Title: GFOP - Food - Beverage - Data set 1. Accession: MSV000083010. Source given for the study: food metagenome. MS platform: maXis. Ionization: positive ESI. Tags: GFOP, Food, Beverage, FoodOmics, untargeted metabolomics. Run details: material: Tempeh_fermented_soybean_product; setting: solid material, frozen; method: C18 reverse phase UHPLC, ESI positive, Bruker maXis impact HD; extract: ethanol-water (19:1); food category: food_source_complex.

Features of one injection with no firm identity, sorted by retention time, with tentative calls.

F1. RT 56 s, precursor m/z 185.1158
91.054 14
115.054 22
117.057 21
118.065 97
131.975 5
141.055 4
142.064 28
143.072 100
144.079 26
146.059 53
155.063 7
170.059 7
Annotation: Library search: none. No formula scored well.

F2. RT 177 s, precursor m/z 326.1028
146.059 5 C9H8NO+ loss of C9H8O4
147.032 5
162.052 6
174.055 100 C10H8NO2+ loss of C8H8O3
175.061 12
204.061 6
205.067 4
326.100 10 precursor
Annotation: Ion C18H16NO5+, likely [M+H]+ of C18H15NO5; structure open. (p = 0.81)

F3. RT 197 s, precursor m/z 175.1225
105.069 4 C8H9+ loss of C3H6N2
134.098 14 C9H12N+ loss of C2H3N
135.098 4
145.075 34 C9H9N2+ loss of C2H6
146.078 4
159.091 33 C10H11N2+ loss of CH4
160.098 42
161.104 7
175.123 100 precursor
Annotation: Ion formula C11H15N2+; adduct and structure open. (p = 1.00)

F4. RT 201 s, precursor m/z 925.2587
85.028 5 C4H5O2+
129.055 10 C6H9O3+
147.066 4 C6H11O4+
287.054 19
363.060 5
381.072 9
398.089 7
407.090 4
433.113 12
490.143 4
493.153 31
494.156 6
509.118 37
510.124 7
633.168 6
706.198 5
706.703 4
779.202 25
780.203 8
795.166 6
922.752 4
925.258 100 precursor
Annotation: Ion C39H50NaO24+, likely [M+Na]+ of C39H50O24; structure open. Likely class: Flavonoids. (p = 0.96)

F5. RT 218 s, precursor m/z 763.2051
129.054 3 C6H9O3+
287.065 3 C17H12NaO3+
326.071 4
331.099 28
332.101 4
617.148 68
618.150 21
619.153 9
763.207 100 precursor
Annotation: Tentatively CC1OC(Oc2c(-c3ccc(O)cc3)oc3cc(OC4OC(CO)C(O)C(O)C4OC4OC(C)C(O)C(O)C4O)cc(O)c3c2=O)C(O)C(O)C1O or a related isomer (C33H40O19, [M+Na]+). Likely class: Flavonoids. (p = 0.52).
Possible structures for C33H40O19 [M+Na]+ (probability): CC1OC(Oc2c(-c3ccc(O)cc3)oc3cc(OC4OC(CO)C(O)C(O)C4OC4OC(C)C(O)C(O)C4O)cc(O)c3c2=O)C(O)C(O)C1O (19%); Kaempferol-3-O-robinoside-7-O-rhamnoside, CC1OC(OCC2OC(Oc3c(-c4ccc(O)cc4)oc4cc(OC5OC(C)C(O)C(O)C5O)cc(O)c4c3=O)C(O)C(O)C2O)C(O)C(O)C1O (11%); none of these (70%)

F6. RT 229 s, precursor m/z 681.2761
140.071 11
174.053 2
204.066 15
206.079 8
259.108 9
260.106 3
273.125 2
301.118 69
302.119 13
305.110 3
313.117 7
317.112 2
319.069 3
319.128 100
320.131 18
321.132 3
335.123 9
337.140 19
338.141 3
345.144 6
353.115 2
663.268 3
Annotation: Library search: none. Candidate ion formulas, none certain: C34H41N4O11+, score 0.12.

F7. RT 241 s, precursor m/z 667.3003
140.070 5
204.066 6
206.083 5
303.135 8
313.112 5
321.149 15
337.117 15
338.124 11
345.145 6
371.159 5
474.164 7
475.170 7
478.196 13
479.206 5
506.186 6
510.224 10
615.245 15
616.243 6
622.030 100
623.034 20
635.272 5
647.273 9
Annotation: Best ion formula, uncertain: C34H43N4O10+. A better scan would help confirm this. Some main peaks are unassigned, so the spectrum may be mixed.

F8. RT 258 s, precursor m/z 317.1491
93.071 2
106.065 7 C7H8N+
120.081 2
130.085 3
132.079 7
134.059 16 C8H8NO+ loss of C9H13NO3
135.067 12
136.076 4
148.076 100 C9H10NO+ loss of C8H11NO3
149.081 10
166.086 51 C9H12NO2+ loss of C8H9NO2
167.087 6
176.071 15 C10H10NO2+ loss of C7H11NO2
194.081 67 C10H12NO3+ loss of C7H9NO
195.084 5
229.133 5 C14H17N2O+ loss of C3H4O3
257.126 5 C15H17N2O2+ loss of C2H4O2
281.129 2
Annotation: Ion C17H21N2O4+, likely [M+H]+ of C17H20N2O4; structure open. (p = 0.86).
Possible structures for C17H20N2O4 [M+H]+ (probability): Cc1c(C=O)[nH]c(Cc2[nH]c(C=O)c(C)c2CCC(=O)O)c1C (in silico) (13%); Cc1c(C=O)[nH]c(Cc2[nH]c(C=O)c(CCC(=O)O)c2C)c1C (in silico) (3%); none of these (84%)

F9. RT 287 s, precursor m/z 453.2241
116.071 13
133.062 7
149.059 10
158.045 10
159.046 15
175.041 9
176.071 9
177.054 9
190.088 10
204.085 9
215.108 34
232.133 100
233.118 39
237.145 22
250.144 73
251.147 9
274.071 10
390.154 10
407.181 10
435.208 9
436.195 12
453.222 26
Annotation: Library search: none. No formula scored well. Mass differences fit NH3 to 436.195, C2H6O to 407.181, C8H13NO5 to 250.144. Fragments with one fitting formula: 116.071 C5H10NO2+.

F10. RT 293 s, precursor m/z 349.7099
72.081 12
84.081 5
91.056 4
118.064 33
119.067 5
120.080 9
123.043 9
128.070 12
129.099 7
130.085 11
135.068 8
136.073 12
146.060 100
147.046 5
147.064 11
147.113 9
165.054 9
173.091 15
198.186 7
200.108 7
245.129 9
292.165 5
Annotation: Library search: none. No formula scored well. Fragments with one fitting formula: 84.081 C5H10N+, 72.081 C4H10N+.

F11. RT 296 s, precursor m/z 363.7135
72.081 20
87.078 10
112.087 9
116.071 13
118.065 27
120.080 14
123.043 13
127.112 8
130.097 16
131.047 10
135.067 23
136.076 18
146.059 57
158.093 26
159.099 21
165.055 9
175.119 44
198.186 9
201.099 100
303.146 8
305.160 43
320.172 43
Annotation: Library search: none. No formula scored well. Fragments with one fitting formula: 127.112 C8H15O+, 118.065 C8H8N+, 116.071 C5H10NO2+, 72.081 C4H10N+.

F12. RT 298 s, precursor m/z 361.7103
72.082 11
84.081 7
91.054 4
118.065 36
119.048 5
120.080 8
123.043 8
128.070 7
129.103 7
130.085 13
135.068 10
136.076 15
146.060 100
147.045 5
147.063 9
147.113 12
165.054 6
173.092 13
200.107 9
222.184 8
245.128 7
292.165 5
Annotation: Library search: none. No formula scored well. Fragments with one fitting formula: 129.103 C6H13N2O+, 118.065 C8H8N+, 84.081 C5H10N+, 72.082 C4H10N+.

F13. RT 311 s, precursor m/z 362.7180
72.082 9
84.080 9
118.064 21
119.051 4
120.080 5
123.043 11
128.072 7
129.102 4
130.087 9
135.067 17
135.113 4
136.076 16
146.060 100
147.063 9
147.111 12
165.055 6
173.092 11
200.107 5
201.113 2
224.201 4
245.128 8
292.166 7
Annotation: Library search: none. No formula scored well. Fragments with one fitting formula: 130.087 C6H12NO2+, 128.072 C6H10NO2+, 84.080 C5H10N+.

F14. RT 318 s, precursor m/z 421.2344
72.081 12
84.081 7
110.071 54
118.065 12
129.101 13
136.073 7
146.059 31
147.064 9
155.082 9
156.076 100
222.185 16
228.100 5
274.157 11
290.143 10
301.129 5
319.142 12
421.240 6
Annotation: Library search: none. No formula scored well. Fragments with one fitting formula: 118.065 C8H8N+, 84.081 C5H10N+, 72.081 C4H10N+.

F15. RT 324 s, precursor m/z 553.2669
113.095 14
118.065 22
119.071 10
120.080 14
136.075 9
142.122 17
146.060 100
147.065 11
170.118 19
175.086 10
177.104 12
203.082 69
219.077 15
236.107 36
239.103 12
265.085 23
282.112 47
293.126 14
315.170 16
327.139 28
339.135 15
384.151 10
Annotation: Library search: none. No formula scored well. Fragments with one fitting formula: 170.118 C9H16NO2+, 118.065 C8H8N+.

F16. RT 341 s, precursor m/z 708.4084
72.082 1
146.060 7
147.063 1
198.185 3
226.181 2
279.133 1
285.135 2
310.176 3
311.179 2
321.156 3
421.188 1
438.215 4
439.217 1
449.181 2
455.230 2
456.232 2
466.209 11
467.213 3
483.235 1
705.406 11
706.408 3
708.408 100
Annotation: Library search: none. No formula scored well. Fragments with one fitting formula: 72.082 C4H10N+.

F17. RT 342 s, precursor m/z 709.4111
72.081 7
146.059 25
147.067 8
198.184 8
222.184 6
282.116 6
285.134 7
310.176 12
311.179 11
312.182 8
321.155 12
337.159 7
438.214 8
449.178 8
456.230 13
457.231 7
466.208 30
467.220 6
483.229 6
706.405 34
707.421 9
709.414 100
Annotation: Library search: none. No formula scored well. Fragments with one fitting formula: 72.081 C4H10N+.

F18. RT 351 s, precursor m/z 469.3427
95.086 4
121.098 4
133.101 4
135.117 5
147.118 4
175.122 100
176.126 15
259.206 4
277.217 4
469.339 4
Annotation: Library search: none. Candidate ion formulas, none certain: C29H45N2O3+, score 0.45. Fragments with one fitting formula: 135.117 C10H15+.

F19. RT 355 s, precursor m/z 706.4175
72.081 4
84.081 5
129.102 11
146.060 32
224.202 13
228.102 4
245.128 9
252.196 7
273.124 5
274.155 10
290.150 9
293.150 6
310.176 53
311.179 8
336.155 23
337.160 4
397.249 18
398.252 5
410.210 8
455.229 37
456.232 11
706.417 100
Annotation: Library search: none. No formula scored well. Fragments with one fitting formula: 84.081 C5H10N+, 72.081 C4H10N+.

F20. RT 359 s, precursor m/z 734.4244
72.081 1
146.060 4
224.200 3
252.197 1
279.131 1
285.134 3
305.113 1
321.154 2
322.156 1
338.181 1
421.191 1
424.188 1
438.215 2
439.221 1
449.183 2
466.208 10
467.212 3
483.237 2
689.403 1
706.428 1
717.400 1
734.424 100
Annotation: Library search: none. Candidate ion formulas, none certain: C43H60NO9+, score 0.18. Fragments with one fitting formula: 72.081 C4H10N+.

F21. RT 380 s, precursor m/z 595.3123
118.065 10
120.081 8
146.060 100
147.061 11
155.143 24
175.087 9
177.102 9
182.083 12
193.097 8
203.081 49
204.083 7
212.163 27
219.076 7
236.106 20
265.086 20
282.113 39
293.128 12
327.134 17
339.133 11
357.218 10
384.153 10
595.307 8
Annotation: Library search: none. No formula scored well. Fragments with one fitting formula: 120.081 C8H10N+, 118.065 C8H8N+.

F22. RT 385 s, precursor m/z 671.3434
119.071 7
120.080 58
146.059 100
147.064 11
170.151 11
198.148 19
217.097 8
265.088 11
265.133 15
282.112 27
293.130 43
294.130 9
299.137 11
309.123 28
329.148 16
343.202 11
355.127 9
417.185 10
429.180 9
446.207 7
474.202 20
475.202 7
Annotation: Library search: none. Candidate ion formulas, none certain: C41H48N2NaO5+, score 0.20.
